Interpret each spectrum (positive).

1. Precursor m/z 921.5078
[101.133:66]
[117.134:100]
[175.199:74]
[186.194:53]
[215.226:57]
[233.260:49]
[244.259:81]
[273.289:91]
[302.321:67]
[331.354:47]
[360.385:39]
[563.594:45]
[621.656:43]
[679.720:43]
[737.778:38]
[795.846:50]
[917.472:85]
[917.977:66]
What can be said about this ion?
Low-mass fragments fit 101.133 C7H17+. Retention 9.5 min.

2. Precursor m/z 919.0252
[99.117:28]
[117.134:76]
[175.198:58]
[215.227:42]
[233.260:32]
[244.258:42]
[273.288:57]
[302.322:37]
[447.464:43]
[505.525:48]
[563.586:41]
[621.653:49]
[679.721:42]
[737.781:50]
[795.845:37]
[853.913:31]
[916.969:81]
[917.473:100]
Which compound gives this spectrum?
Low-mass fragments fit 99.117 C7H15+. Retention 9.6 min.

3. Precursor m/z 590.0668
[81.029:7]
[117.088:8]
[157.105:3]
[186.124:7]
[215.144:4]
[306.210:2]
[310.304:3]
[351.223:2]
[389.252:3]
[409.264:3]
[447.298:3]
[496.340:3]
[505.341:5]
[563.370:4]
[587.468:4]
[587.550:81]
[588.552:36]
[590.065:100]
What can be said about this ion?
Reads as inorganic or metal-containing ion. Estimated probability 0.80. Retention 9.1 min.

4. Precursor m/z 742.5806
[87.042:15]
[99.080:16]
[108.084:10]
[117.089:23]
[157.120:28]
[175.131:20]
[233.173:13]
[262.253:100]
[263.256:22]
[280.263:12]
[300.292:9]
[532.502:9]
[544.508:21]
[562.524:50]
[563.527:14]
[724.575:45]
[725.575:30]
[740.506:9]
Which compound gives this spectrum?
Ion formula C42H80NO9+; adduct and structure open. A better scan would help confirm this. Retention 9.1 min.

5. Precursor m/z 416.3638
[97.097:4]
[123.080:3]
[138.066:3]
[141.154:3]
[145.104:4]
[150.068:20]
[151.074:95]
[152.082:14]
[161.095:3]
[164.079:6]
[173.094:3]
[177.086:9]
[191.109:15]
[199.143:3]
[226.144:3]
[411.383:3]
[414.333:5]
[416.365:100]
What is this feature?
Tentative formulas, best first: C26H46N3O+ 0.10. Retention 9.4 min.

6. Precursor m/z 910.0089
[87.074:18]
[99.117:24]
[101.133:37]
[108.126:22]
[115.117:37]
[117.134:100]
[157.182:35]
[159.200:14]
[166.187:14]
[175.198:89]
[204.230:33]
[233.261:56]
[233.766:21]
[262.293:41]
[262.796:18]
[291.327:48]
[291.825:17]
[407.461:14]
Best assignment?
Low-mass fragments fit 101.133 C7H17+, 99.117 C7H15+. Retention 9.6 min.

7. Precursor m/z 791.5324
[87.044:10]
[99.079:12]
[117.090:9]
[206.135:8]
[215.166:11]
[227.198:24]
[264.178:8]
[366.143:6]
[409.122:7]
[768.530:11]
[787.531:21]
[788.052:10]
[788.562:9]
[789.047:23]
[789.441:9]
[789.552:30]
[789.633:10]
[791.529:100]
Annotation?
Low-mass fragments fit 87.044 C4H7O2+. Retention 9.4 min.

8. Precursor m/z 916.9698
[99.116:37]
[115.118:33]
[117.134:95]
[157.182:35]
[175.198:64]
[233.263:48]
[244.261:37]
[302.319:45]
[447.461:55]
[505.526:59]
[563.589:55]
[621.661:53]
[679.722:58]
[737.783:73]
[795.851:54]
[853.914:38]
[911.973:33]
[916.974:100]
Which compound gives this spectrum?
Low-mass fragments fit 99.116 C7H15+. Retention 9.6 min.

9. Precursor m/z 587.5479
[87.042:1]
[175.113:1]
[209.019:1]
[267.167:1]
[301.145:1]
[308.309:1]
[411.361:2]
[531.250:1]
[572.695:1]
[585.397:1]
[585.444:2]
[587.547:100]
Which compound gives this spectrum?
Tentative composition C36H72N2NaO2+. Another ion of the same compound would help confirm this. Retention 9.0 min.

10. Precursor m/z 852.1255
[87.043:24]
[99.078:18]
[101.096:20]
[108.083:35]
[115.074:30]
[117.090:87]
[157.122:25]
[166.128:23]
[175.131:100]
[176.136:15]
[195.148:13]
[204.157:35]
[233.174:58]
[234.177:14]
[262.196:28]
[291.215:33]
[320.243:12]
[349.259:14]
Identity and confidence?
Low-mass fragments fit 101.096 C6H13O+. Retention 9.1 min.

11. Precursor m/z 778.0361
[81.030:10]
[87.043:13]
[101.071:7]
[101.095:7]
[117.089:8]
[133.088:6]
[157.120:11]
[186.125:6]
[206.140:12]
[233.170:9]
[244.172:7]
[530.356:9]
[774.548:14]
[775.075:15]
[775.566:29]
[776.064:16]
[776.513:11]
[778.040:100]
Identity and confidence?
Low-mass fragments fit 101.071 C4H9N2O+, 87.043 C4H7O2+. Retention 9.3 min.

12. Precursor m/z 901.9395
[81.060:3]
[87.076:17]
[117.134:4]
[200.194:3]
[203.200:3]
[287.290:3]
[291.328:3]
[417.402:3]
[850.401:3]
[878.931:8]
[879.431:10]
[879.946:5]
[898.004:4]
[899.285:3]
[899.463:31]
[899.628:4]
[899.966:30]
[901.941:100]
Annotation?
No annotation. Retention 9.5 min.

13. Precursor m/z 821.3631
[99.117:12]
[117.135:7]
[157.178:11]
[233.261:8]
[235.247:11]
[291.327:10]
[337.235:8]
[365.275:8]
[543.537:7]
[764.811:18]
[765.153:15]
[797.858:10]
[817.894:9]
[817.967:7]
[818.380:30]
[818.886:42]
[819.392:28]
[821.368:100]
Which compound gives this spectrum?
Low-mass fragments fit 99.117 C7H15+. Retention 9.6 min.

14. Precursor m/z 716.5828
[87.044:4] (C4H7O2+)
[147.117:5] (C11H15+)
[158.083:3]
[161.132:3]
[213.162:3]
[215.145:3]
[233.185:4]
[244.160:4]
[283.262:6] (C18H35O2+)
[323.272:11] (C24H35+)
[341.288:17]
[342.287:5]
[416.224:3]
[416.313:100]
[417.318:18]
[418.320:7]
[713.486:3]
[716.584:6] (precursor)
Annotation?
Tentative composition C44H78NO6+. A better scan would help confirm this. Estimated probability 0.85. Retention 9.0 min.

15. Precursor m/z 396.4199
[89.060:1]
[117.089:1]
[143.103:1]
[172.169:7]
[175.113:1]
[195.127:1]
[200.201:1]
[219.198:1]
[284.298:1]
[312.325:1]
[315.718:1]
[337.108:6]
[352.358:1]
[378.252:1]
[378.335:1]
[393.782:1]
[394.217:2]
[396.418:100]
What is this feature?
Tentative composition C26H54NO+. Retention 9.4 min.

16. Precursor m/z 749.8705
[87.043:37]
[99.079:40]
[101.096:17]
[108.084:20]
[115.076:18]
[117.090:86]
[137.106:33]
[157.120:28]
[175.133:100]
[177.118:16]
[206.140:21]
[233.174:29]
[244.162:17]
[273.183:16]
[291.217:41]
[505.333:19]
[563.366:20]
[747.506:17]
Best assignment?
Low-mass fragments fit 115.076 C6H11O2+, 101.096 C6H13O+. Retention 9.3 min.

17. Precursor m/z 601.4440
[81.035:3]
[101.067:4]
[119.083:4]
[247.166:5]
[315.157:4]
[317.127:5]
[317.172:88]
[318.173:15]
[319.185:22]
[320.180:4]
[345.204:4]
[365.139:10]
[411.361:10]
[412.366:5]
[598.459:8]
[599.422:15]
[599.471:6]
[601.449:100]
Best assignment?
Tentative composition C37H61O6+. A better scan would help confirm this. Retention 9.2 min.

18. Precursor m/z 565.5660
[186.123:1]
[281.295:12] (C18H37N2+)
[282.279:56] (C18H36NO+)
[283.281:10]
[284.291:1]
[299.305:11] (C18H39N2O+)
[300.310:2]
[309.326:10] (C20H41N2+)
[310.310:55] (C20H40NO+)
[311.313:13]
[312.315:2]
[327.336:14] (C20H43N2O+)
[328.336:2]
[565.567:100] (precursor)
Which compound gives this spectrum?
[M+H]+ of C36H72N2O2; probably N-[2-(hexadecanoylamino)ethyl]octadecanamide, CCCCCCCCCCCCCCCCCC(=O)NCCNC(=O)CCCCCCCCCCCCCCC or a near isomer. Estimated probability 0.73. Retention 9.0 min.
Structure candidates for C36H72N2O2 [M+H]+, most likely first: N-[2-(hexadecanoylamino)ethyl]octadecanamide, CCCCCCCCCCCCCCCCCC(=O)NCCNC(=O)CCCCCCCCCCCCCCC: 0.73; other: 0.27

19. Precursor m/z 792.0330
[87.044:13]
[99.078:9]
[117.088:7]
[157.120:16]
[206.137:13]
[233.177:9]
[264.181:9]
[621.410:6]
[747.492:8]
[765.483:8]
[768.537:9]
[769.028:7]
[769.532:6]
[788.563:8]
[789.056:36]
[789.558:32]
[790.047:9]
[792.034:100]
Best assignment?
Low-mass fragments fit 87.044 C4H7O2+. Retention 9.5 min.

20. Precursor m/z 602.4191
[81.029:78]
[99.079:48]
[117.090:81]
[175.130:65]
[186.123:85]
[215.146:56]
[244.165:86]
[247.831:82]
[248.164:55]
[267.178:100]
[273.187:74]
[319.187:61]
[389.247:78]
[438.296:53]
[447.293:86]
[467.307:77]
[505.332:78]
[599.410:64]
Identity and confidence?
Unknown. Retention 9.3 min.

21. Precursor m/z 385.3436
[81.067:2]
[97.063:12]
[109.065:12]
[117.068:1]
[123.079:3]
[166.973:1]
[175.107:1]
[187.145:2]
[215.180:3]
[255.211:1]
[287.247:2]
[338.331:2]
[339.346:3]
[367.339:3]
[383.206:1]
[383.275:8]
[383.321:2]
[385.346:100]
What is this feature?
Low-mass fragments fit 109.065 C7H9O+. Retention 9.4 min.

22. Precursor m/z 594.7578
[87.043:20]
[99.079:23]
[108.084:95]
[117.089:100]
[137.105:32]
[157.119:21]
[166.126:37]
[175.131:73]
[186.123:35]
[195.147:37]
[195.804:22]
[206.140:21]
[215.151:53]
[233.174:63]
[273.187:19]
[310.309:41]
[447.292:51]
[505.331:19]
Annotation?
Low-mass fragments fit 87.043 C4H7O2+. Retention 9.4 min.

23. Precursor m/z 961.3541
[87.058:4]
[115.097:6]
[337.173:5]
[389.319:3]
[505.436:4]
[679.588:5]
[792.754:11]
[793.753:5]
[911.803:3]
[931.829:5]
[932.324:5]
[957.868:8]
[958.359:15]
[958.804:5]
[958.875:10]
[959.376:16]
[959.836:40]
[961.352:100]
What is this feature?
Low-mass fragments fit 115.097 C4H11N4+. Retention 9.7 min.

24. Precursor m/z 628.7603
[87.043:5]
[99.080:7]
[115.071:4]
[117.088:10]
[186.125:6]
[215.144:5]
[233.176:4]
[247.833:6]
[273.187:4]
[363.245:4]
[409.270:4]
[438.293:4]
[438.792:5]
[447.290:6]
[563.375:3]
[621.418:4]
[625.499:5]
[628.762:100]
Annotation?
Reads as inorganic or metal-containing ion. A better scan would help confirm this. Estimated probability 0.76. Retention 9.5 min.

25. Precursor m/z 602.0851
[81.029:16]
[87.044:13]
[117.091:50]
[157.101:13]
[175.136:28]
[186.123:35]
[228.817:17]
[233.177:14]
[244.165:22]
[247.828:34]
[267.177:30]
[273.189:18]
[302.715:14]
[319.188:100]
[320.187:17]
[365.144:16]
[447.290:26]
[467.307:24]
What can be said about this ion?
Low-mass fragments fit 157.101 C12H13+, 87.044 C4H7O2+. Retention 9.3 min.

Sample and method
Source: Homo sapiens
Acquired on: maXis
Study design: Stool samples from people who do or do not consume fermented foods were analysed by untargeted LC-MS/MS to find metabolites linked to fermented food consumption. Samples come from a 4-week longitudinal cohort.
Material: feces
Study: Danone fermentation study
MassIVE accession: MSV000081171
